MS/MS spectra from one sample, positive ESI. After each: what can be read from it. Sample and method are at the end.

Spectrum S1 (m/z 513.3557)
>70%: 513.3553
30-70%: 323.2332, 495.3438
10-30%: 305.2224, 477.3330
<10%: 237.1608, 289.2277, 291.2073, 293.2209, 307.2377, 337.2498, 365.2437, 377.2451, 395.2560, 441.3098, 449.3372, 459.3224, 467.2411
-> Formula candidates: C27H49N2O7+ (90% of fragment height). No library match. Retention time: 6.0 min.

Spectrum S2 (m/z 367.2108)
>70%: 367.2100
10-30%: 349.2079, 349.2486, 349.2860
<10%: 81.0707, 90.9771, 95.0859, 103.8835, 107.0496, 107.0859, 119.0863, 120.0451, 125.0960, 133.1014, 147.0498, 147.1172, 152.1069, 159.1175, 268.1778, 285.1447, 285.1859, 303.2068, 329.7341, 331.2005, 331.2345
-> Precursor loses HCl to 331.2345. Low-mass fragments fit 159.1175 C12H15+, 147.1172 C11H15+, 133.1014 C10H13+, 119.0863 C9H11+, 107.0859 C8H11+, 107.0496 C7H7O+, 95.0859 C7H11+, 81.0707 C6H9+. No confident formula. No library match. Retention time: 6.0 min.

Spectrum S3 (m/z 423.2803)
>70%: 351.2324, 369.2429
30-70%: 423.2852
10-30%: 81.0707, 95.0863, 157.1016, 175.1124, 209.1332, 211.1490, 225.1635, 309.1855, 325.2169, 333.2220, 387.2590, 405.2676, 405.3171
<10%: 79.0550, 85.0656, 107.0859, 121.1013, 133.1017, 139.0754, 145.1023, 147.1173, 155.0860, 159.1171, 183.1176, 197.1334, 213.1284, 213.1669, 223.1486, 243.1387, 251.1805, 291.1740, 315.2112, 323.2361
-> Precursor loses 2 H2O to 387.2590. Low-mass fragments fit 159.1171 C12H15+, 157.1016 C12H13+, 155.0860 C12H11+, 147.1173 C11H15+, 145.1023 C11H13+, 133.1017 C10H13+, 121.1013 C9H13+, 107.0859 C8H11+, 95.0863 C7H11+, 85.0656 C5H9O+, 81.0707 C6H9+, 79.0550 C6H7+. No confident formula. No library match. Retention time: 6.0 min.

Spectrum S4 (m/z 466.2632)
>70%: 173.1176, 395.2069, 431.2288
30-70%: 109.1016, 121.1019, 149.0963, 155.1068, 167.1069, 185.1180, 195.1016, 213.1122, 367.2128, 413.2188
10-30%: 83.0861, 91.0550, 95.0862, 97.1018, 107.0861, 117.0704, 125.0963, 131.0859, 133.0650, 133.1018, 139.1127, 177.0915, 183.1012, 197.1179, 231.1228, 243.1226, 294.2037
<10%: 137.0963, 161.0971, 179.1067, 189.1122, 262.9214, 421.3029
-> Likely formula C21H36O10 ([M+NH4]+, ion C21H40NO10+). Retention time: 6.0 min.
Assigned peaks: m/z 83.0861 C6H11+ | m/z 91.0550 C7H7+ | m/z 95.0862 C7H11+ | m/z 97.1018 C7H13+ | m/z 107.0861 C8H11+ | m/z 109.1016 C8H13+ | m/z 117.0704 C9H9+ | m/z 121.1019 C9H13+ | m/z 125.0963 C8H13O+ | m/z 131.0859 C10H11+ | m/z 133.0650 C9H9O+ | m/z 133.1018 C10H13+ | m/z 137.0963 C9H13O+ | m/z 139.1127 C9H15O+ | m/z 149.0963 C10H13O+ | m/z 155.1068 C9H15O2+ | m/z 161.0971 C11H13O+ | m/z 167.1069 C10H15O2+ | m/z 173.1176 C9H17O3+ | m/z 177.0915 C11H13O2+ | m/z 179.1067 C11H15O2+ | m/z 185.1180 C10H17O3+ | m/z 189.1122 C9H17O4+ | m/z 195.1016 C11H15O3+ | m/z 197.1179 C11H17O3+ | m/z 213.1122 C11H17O4+ | m/z 231.1228 C11H19O5+ | m/z 243.1226 C12H19O5+ | m/z 367.2128 C20H31O6+ (loss of CH9NO4) | m/z 395.2069 C21H31O7+ (loss of H9NO3) | m/z 413.2188 C21H33O8+ (loss of 2 H2O + NH3) | m/z 431.2288 C21H35O9+ (loss of H2O + NH3)

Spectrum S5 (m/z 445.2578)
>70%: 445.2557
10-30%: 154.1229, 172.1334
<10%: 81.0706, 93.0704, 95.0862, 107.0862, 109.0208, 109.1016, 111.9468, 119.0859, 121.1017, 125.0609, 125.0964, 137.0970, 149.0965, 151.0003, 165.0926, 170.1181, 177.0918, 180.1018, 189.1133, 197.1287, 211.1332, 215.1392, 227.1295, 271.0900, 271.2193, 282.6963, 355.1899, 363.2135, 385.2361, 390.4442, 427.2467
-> Low-mass fragments fit 137.0970 C9H13O+, 125.0609 C7H9O2+, 119.0859 C9H11+, 109.1016 C8H13+, 107.0862 C8H11+, 95.0862 C7H11+, 93.0704 C7H9+, 81.0706 C6H9+. No confident formula. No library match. Retention time: 6.1 min.

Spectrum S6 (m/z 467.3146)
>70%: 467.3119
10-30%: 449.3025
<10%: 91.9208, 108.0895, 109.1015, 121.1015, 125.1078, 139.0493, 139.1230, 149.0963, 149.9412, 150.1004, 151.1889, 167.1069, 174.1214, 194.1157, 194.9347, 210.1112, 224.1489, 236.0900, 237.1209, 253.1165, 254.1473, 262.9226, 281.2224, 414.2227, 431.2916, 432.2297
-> Low-mass fragments fit 139.1230 C8H15N2+, 125.1078 C7H13N2+, 121.1015 C9H13+, 109.1015 C8H13+. No confident formula. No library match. Retention time: 6.1 min.

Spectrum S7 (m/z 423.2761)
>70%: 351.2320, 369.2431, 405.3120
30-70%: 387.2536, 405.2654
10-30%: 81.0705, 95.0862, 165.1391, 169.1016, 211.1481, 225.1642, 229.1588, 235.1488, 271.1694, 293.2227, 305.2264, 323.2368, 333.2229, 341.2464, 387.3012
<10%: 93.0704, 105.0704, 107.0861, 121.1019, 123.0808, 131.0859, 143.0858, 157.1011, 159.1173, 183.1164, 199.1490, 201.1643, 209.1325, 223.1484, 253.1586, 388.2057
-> Likely formula C24H38O6 ([M+H]+, ion C24H39O6+). Likely class: Steroids and steroid derivatives. Retention time: 6.1 min.
Assigned peaks: m/z 81.0705 C6H9+ | m/z 93.0704 C7H9+ | m/z 95.0862 C7H11+ | m/z 105.0704 C8H9+ | m/z 107.0861 C8H11+ | m/z 121.1019 C9H13+ | m/z 123.0808 C8H11O+ | m/z 131.0859 C10H11+ | m/z 143.0858 C11H11+ | m/z 157.1011 C12H13+ | m/z 159.1173 C12H15+ | m/z 169.1016 C13H13+ | m/z 199.1490 C15H19+ | m/z 201.1643 C15H21+ | m/z 209.1325 C16H17+ | m/z 211.1481 C16H19+ | m/z 223.1484 C17H19+ | m/z 225.1642 C17H21+ (loss of C7H18O6) | m/z 229.1588 C16H21O+ (loss of C8H18O5) | m/z 305.2264 C23H29+ (loss of CH10O6) | m/z 323.2368 C23H31O+ (loss of CH8O5) | m/z 333.2229 C24H29O+ (loss of H10O5) | m/z 351.2320 C24H31O2+ (loss of H8O4) | m/z 369.2431 C24H33O3+ (loss of 3 H2O) | m/z 387.2536 C24H35O4+ (loss of 2 H2O) | m/z 405.2654 C24H37O5+ (loss of H2O)
Structure candidates for C24H38O6 [M+H]+, most likely first: CC(CCC(=O)O)C1CCC2C3C(O)CC4CC(O)CCC4(C)C3C(=O)C(O)C12C: 23% | CC(CCC(=O)O)C1CCC2C3C(=O)C(O)C4CC(O)CCC4(C)C3CC(O)C12C: 14% | CC(CCC(=O)O)C1CCC2C3C(O)CC4CC(O)CCC4(C)C3(O)CC(=O)C12C: 4% | not listed: 59%

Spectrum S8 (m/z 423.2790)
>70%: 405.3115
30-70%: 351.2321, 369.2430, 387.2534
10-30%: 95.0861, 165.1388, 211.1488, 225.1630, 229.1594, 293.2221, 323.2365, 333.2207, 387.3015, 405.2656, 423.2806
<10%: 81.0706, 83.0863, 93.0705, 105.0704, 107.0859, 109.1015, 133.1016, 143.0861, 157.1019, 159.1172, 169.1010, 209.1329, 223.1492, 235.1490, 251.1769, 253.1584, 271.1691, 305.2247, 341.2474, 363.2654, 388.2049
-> Low-mass fragments fit 169.1010 C13H13+, 165.1388 C10H17N2+, 159.1172 C12H15+, 157.1019 C12H13+, 143.0861 C11H11+, 133.1016 C10H13+, 109.1015 C8H13+, 107.0859 C8H11+, 105.0704 C8H9+, 95.0861 C7H11+, 93.0705 C7H9+, 81.0706 C6H9+. No confident formula. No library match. Retention time: 6.1 min.

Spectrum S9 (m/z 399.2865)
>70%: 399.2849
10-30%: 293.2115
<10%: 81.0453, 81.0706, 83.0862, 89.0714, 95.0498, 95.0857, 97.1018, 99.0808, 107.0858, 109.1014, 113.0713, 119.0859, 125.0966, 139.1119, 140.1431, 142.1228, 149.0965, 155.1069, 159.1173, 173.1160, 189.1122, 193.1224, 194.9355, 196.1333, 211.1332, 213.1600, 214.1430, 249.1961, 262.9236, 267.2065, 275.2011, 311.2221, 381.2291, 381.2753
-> Formula candidates: C21H39N2O5+ (91% of fragment height). If right, neutral C21H38N2O5, [M+H]+. Under C21H39N2O5+: fragment formulas: 381.2753 C21H37N2O4+, 311.2221 C18H31O4+, 293.2115 C18H29O3+, 275.2011 C18H27O2+, 267.2065 C15H27N2O2+, 249.1961 C15H25N2O+, 213.1600 C11H21N2O2+, 211.1332 C12H19O3+, 196.1333 C11H18NO2+, 193.1224 C12H17O2+, 189.1122 C9H17O4+, 159.1173 C12H15+, 155.1069 C9H15O2+, 149.0965 C10H13O+, 142.1228 C8H16NO+, 140.1431 C9H18N+, 139.1119 C9H15O+, 125.0966 C8H13O+, 119.0859 C9H11+, 113.0713 C5H9N2O+, 109.1014 C8H13+, 107.0858 C8H11+, 99.0808 C6H11O+, 97.1018 C7H13+, 95.0857 C7H11+, 95.0498 C6H7O+, 89.0714 C3H9N2O+, 83.0862 C6H11+, 81.0706 C6H9+, 81.0453 C4H5N2+. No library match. Retention time: 6.1 min.

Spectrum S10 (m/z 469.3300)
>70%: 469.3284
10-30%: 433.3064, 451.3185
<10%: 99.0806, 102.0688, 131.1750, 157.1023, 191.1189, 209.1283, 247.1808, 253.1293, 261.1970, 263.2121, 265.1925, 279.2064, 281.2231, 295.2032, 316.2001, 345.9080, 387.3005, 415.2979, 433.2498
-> Best ion formula, uncertain: C25H45N2O6+. Retention time: 6.1 min.
Assigned peaks: m/z 191.1189 C11H15N2O+ | m/z 209.1283 C11H17N2O2+ | m/z 261.1970 C16H25N2O+ | m/z 265.1925 C15H25N2O2+ | m/z 281.2231 C16H29N2O2+ (loss of C9H16O4) | m/z 295.2032 C16H27N2O3+ (loss of C9H18O3) | m/z 415.2979 C25H39N2O3+ (loss of 3 H2O) | m/z 433.3064 C25H41N2O4+ (loss of 2 H2O) | m/z 451.3185 C25H43N2O5+ (loss of H2O) | m/z 469.3284 C25H45N2O6+ (precursor)

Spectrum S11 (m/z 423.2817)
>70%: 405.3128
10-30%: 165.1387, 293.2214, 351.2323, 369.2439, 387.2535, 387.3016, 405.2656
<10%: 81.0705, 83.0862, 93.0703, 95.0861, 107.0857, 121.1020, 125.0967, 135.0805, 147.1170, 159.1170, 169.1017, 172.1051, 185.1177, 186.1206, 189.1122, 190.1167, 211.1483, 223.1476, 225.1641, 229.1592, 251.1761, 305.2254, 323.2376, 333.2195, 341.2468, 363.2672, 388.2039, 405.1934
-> Low-mass fragments fit 165.1387 C10H17N2+, 95.0861 C7H11+. No confident formula. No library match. Retention time: 6.1 min.

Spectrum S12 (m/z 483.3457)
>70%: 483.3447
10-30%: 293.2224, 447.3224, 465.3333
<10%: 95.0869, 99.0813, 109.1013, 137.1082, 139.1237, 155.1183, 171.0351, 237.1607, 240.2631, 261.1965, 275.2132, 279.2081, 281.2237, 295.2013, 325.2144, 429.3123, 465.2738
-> Best ion formula, uncertain: C26H47N2O6+. Retention time: 6.2 min.
Assigned peaks: m/z 109.1013 C8H13+ | m/z 137.1082 C8H13N2+ | m/z 139.1237 C8H15N2+ | m/z 155.1183 C8H15N2O+ | m/z 237.1607 C13H21N2O2+ | m/z 261.1965 C16H25N2O+ | m/z 275.2132 C17H27N2O+ | m/z 279.2081 C16H27N2O2+ | m/z 281.2237 C16H29N2O2+ | m/z 293.2224 C17H29N2O2+ (loss of C9H18O4) | m/z 325.2144 C17H29N2O4+ (loss of C9H18O2) | m/z 429.3123 C26H41N2O3+ (loss of 3 H2O) | m/z 447.3224 C26H43N2O4+ (loss of 2 H2O) | m/z 465.3333 C26H45N2O5+ (loss of H2O) | m/z 483.3447 C26H47N2O6+ (precursor)

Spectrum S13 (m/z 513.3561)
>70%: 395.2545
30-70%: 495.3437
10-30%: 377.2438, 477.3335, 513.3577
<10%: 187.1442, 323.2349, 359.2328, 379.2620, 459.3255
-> Best ion formula, uncertain: C27H49N2O7+. Retention time: 6.2 min.
Assigned peaks: m/z 187.1442 C9H19N2O2+ | m/z 395.2545 C21H35N2O5+ (loss of C6H14O2) | m/z 477.3335 C27H45N2O5+ (loss of 2 H2O) | m/z 495.3437 C27H47N2O6+ (loss of H2O) | m/z 513.3577 C27H49N2O7+ (precursor)

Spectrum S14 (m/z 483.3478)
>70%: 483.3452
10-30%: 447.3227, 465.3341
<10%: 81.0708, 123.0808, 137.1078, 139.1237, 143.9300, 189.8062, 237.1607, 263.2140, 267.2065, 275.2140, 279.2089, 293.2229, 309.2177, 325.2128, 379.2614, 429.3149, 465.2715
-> Low-mass fragments fit 139.1237 C8H15N2+, 137.1078 C8H13N2+. No confident formula. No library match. Retention time: 6.2 min.

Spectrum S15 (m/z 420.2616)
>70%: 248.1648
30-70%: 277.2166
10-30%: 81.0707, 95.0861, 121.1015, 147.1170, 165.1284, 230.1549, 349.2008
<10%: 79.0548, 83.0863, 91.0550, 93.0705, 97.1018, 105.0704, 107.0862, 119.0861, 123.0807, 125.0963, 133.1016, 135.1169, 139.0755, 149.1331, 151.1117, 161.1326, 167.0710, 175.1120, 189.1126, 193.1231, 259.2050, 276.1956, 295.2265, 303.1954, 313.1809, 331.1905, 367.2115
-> Low-mass fragments fit 165.1284 C11H17O+, 161.1326 C12H17+, 147.1170 C11H15+, 135.1169 C10H15+, 133.1016 C10H13+, 121.1015 C9H13+, 107.0862 C8H11+, 105.0704 C8H9+, 95.0861 C7H11+, 93.0705 C7H9+, 91.0550 C7H7+, 83.0863 C6H11+, 81.0707 C6H9+, 79.0548 C6H7+. Formula candidates: C20H38NO8+ (86% of fragment height). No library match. Retention time: 6.2 min.

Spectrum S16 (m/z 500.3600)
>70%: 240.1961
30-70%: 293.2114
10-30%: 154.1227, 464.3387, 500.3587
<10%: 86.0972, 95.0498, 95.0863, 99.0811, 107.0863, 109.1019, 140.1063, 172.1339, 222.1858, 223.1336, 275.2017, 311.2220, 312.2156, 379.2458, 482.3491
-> Best ion formula, uncertain: C27H50NO7+. This scan alone may not settle the call. Retention time: 6.2 min.
Assigned peaks: m/z 154.1227 C9H16NO+ | m/z 172.1339 C9H18NO2+ | m/z 222.1858 C14H24NO+ | m/z 223.1336 C13H19O3+ | m/z 240.1961 C14H26NO2+ | m/z 293.2114 C18H29O3+ | m/z 311.2220 C18H31O4+ (loss of C9H19NO3) | m/z 464.3387 C27H46NO5+ (loss of 2 H2O) | m/z 482.3491 C27H48NO6+ (loss of H2O) | m/z 500.3587 C27H50NO7+ (precursor)

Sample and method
Species: Mus musculus
MS platform: Q Exactive
Study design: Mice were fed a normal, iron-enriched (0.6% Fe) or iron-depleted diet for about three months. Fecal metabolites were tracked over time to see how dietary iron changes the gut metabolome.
Material: feces
Time: day 75
Health: healthy
Method: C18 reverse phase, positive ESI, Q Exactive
Treatment: iron-enriched diet (0.6% Fe)
Extract: methanol-water (4:1)
Dataset: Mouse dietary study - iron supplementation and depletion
Keywords: Dietary study, iron, metals
